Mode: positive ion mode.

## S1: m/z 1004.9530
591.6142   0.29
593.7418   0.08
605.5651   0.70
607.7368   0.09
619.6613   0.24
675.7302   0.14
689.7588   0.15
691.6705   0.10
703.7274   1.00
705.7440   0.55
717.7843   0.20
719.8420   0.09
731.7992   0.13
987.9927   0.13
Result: Tentative composition C64H126NO6+. Estimated probability 0.80. It comes off at 75.9 min.
Peaks:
- 731.7992: C51H103O+
- 717.7843: C50H101O+
- 705.7440: C48H97O2+
- 703.7274: C48H95O2+

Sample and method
Organism: Homo sapiens
Instrument: LTQ Orbitrap Velos
Preparation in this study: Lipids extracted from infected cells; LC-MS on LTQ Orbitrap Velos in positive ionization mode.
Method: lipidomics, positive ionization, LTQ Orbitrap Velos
Material: cells
Treatment: mock infection
Time: 24 h post-infection
Dose: MOI 5
Strain: 2B4
Study: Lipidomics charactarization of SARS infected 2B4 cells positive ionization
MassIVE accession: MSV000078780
